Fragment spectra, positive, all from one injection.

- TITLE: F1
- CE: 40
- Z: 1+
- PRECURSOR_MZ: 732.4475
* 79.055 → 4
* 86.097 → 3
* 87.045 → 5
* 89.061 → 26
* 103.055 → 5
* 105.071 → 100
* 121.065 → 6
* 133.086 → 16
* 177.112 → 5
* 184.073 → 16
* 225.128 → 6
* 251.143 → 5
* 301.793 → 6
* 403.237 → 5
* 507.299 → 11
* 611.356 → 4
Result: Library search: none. No confident formula. Small ions: 121.065 C8H9O+, 105.071 C8H9+, 89.061 C4H9O2+. RT = 118 s

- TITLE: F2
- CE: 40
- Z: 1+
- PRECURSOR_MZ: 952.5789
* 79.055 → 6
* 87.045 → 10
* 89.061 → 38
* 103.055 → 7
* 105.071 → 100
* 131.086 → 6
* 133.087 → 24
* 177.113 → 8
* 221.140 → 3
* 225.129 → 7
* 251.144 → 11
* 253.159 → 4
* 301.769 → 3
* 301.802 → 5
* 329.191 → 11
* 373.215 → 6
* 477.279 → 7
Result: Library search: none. No confident formula. Small ions: 133.087 C6H13O3+, 131.086 C10H11+, 105.071 C8H9+, 103.055 C8H7+, 89.061 C4H9O2+, 87.045 C4H7O2+, 79.055 C6H7+. RT = 118 s

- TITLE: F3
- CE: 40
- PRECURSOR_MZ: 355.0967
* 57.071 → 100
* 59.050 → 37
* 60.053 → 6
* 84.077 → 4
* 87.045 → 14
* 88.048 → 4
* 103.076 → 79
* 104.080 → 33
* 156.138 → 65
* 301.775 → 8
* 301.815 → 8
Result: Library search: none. No confident formula. Small ions: 103.076 C5H11O2+, 87.045 C4H7O2+. RT = 118 s

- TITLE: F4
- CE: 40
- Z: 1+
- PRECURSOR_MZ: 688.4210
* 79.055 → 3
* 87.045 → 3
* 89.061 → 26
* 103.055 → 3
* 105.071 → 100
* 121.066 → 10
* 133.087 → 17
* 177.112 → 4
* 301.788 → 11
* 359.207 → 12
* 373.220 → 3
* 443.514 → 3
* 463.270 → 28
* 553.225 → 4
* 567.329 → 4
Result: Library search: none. No confident formula. Small ions: 133.087 C6H13O3+, 121.066 C8H9O+, 105.071 C8H9+, 89.061 C4H9O2+. RT = 119 s

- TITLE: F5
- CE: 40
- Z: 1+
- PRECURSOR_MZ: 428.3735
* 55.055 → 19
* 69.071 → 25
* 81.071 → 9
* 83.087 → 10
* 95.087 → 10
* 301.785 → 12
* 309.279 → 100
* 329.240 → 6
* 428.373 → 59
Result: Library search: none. No confident formula. Small ions: 95.087 C7H11+, 83.087 C6H11+. RT = 119 s

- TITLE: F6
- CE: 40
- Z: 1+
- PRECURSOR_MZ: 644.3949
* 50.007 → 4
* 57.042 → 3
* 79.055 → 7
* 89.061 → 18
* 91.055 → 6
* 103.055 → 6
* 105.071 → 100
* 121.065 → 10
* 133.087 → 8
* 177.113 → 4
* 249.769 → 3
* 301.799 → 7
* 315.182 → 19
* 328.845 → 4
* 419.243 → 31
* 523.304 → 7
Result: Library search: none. No confident formula. Small ions: 133.087 C6H13O3+, 121.065 C8H9O+, 105.071 C8H9+, 103.055 C8H7+, 91.055 C7H7+, 89.061 C4H9O2+. RT = 120 s

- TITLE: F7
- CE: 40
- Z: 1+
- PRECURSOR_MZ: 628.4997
* 57.071 → 100 <C4H9+>
* 69.071 → 12 <C5H9+>
* 71.086 → 56 <C5H11+>
* 73.066 → 11 <C4H9O+>
* 85.102 → 42 <C6H13+>
* 89.061 → 43 <C4H9O2+>
* 133.086 → 17 <C6H13O3+>
* 155.180 → 13 <C11H23+>
* 177.113 → 16 <C8H17O4+>
* 203.149 → 10
* 243.234 → 14 <C15H31O2+>
* 301.794 → 23
* 360.278 → 10
* 415.253 → 12
Result: [M+NH4]+ of C32H66O10; a weak lead is CCCCCCCCCCCCOCCCCOCCOCCOCCOCCOCCOCCOCCOCCO or something close to it. RT = 120 s.
Possible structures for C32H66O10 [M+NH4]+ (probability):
  CCCCCCCCCCCCCCOCCOCCOCCOCCOCCOCCOCCOCCOCCO, p=30%
  CCCCCCCCCCCCOCCCCOCCOCCOCCOCCOCCOCCOCCOCCO, p=3%
  none of these, p=67%

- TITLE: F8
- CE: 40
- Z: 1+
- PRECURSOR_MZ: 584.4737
* 57.071 → 100 <C4H9+>
* 59.050 → 17 <C3H7O+>
* 71.087 → 65 <C5H11+>
* 71.090 → 12
* 73.066 → 17 <C4H9O+>
* 85.102 → 69 <C6H13+>
* 89.061 → 54 <C4H9O2+>
* 99.118 → 23 <C7H15+>
* 133.087 → 28 <C6H13O3+>
* 179.125 → 13
* 287.259 → 13
* 301.768 → 14
* 301.803 → 32
* 554.261 → 14
Result: Ion C30H66NO9+, likely [M+NH4]+ of C30H62O9; structure open. Class: Organooxygen compounds. RT = 121 s.
Possible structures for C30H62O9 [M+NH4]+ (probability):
  CCCCCCCCCCCCCCOCCOCCOCCOCCOCCOCCOCCOCCO, p=21%
  CCCCCCCCCCCCOCCOCCOCCOCCOCCOCCOCCOCCOCC, p=6%
  none of these, p=73%

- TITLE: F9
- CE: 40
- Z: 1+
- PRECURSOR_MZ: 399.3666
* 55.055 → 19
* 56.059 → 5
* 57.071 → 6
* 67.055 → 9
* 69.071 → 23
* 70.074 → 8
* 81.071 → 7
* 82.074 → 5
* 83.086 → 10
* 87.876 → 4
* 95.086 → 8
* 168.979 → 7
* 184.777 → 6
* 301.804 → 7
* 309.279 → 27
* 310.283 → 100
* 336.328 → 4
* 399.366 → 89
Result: Ion formula C24H48NO3+; adduct and structure open. What was isolated is the M+1 isotope of that ion. RT = 123 s

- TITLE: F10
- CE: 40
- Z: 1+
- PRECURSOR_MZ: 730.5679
* 57.071 → 100 <C4H9+>
* 59.050 → 17 <C3H7O+>
* 71.087 → 63 <C5H11+>
* 85.102 → 58 <C6H13+>
* 89.061 → 31 <C4H9O2+>
* 99.117 → 13 <C7H15+>
* 105.143 → 15
* 117.092 → 19 <C6H13O2+>
* 133.086 → 18 <C6H13O3+>
* 167.850 → 17
* 223.042 → 13
* 249.245 → 15
* 261.120 → 14
* 287.259 → 15
* 301.795 → 34
* 358.357 → 16
Result: [M+NH4]+ of C37H76O12; a weak lead is CCCCCCCCCCCCCCCOCCOCCOCCOCCOCCOCCOCCOCCOCCOCCOCCO or something close to it. RT = 130 s.
Possible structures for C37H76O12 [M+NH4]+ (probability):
  CCCCCCCCCCCCCCCOCCOCCOCCOCCOCCOCCOCCOCCOCCOCCOCCO, p=37%
  CCCCCCCCOCCOCCOCCOCCOCCOCCOCCOCCOCCOCCOCCOCCCCCCC, p=4%
  CCCCCCCCCCOCCOCCOCCOCCOCCOCCOCCOCCOCCOCCOCCOCC(C)CC, p=4%
  none of these, p=55%

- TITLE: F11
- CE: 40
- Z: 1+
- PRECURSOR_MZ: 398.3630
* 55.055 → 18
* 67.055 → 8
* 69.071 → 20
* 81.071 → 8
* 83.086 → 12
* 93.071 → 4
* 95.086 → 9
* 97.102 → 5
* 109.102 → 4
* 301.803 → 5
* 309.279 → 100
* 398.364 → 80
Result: Ion formula C24H48NO3+; adduct and structure open. RT = 131 s

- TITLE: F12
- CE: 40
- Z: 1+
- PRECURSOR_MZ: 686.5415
* 57.071 → 100 <C4H9+>
* 59.050 → 20 <C3H7O+>
* 71.086 → 72 <C5H11+>
* 85.102 → 68 <C6H13+>
* 89.061 → 35 <C4H9O2+>
* 97.103 → 13 <C7H13+>
* 99.118 → 16 <C7H15+>
* 99.857 → 10
* 122.034 → 12
* 177.113 → 18 <C8H17O4+>
* 221.139 → 12 <C10H21O5+>
* 243.233 → 27 <C15H31O2+>
* 255.234 → 24 <C16H31O2+>
* 261.875 → 12
* 301.780 → 43
* 359.962 → 11
* 478.698 → 14
* 550.337 → 12
Result: [M+NH4]+ of C35H72O11; a weak lead is CCCCCCCCCCCCCCCOCCOCCOCCOCCOCCOCCOCCOCCOCCOCCO or something close to it. RT = 134 s

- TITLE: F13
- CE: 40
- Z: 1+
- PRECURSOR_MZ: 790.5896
* 57.071 → 28 <C4H9+>
* 68.048 → 11
* 71.087 → 31 <C5H11+>
* 83.975 → 12
* 85.102 → 21 <C6H13+>
* 87.045 → 21 <C4H7O2+>
* 89.061 → 100 <C4H9O2+>
* 117.091 → 13 <C6H13O2+>
* 119.017 → 10
* 133.087 → 53 <C6H13O3+>
* 177.114 → 23 <C8H17O4+>
* 203.878 → 11
* 301.801 → 46
* 353.162 → 11 <C18H25O7+>
* 753.969 → 11
Result: Ion C39H84NO14+, likely [M+NH4]+ of C39H80O14; structure open. Class: Organooxygen compounds. RT = 137 s.
Possible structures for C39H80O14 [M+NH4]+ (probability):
  CCCCCCCCCCCCCOCCOCCOCCOCCOCCOCCOCCOCCOCCOCCOCCOCCOCCO, p=26%
  CC(C)CCCCCCCCCCOCCOCCOCCOCCOCCOCCOCCOCCOCCOCCOCCOCCOCCO, p=5%
  none of these, p=69%

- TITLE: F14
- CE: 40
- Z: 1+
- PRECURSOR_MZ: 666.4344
* 60.082 → 6 <C3H10N+>
* 86.097 → 29 <C5H12N+>
* 116.847 → 3
* 125.001 → 21 <C2H6O4P+>
* 184.074 → 100 <C5H15NO4P+>
* 301.805 → 4
* 321.099 → 4
* 368.253 → 3
* 655.841 → 4
* 666.441 → 5 <C33H65NO10P+ (precursor)>
Result: A weak lead: PC 25:1;O2, C33H64NO10P, [M+H]+. RT = 139 s

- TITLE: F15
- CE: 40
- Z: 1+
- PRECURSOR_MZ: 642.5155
* 57.071 → 100 <C4H9+>
* 64.096 → 13
* 66.081 → 13
* 71.086 → 54 <C5H11+>
* 85.102 → 56 <C6H13+>
* 89.061 → 38 <C4H9O2+>
* 138.009 → 13
* 139.934 → 15
* 155.180 → 18 <C11H23+>
* 179.185 → 17
* 301.790 → 61
* 590.064 → 14
Result: Tentative composition C33H72NO10+. RT = 140 s.
Possible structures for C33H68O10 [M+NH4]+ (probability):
  CCCCCCCCCCCCCCCOCCOCCOCCOCCOCCOCCOCCOCCOCCO, p=21%
  CCCCCCCCCCCCCOCCOCCOCCOCCOCCOCCOCCOCCOCCOCC, p=6%
  CCCCCCCCCCCCOCC(C)OCC(C)OCC(C)OCCOCCOCCOCCOCCOCCO, p=3%
  none of these, p=70%

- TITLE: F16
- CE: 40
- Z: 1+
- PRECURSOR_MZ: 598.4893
* 55.055 → 13 <C4H7+>
* 57.071 → 100 <C4H9+>
* 59.050 → 13 <C3H7O+>
* 71.087 → 55 <C5H11+>
* 83.977 → 14
* 85.102 → 46 <C6H13+>
* 89.061 → 42
* 111.083 → 13
* 112.936 → 12
* 142.117 → 13
* 243.232 → 18
* 301.787 → 42
Result: [M+NH4]+ of C31H64O9; a weak lead is CCCCCCCCCCCCCCCOCCOCCOCCOCCOCCOCCOCCOCCO or something close to it. RT = 143 s.
Possible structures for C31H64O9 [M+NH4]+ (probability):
  CCCCCCCCCCCCOCC(C)OCC(C)OCC(C)OCCOCCOCCOCCOCCO, p=20%
  CCCCCCCCCCCCCCCOCCOCCOCCOCCOCCOCCOCCOCCO, p=12%
  CCCCCCCCCCCCCOCC(C)OCC(C)OCCOCCOCCOCCOCCOCCO, p=6%
  none of these, p=62%

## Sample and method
Acquired on: Thermo Q Exactive HF hybrid Orbitrap
Study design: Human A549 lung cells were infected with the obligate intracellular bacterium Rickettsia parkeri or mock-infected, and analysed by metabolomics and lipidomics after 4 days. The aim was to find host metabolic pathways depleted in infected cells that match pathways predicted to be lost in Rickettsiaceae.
Run type: blank
Project: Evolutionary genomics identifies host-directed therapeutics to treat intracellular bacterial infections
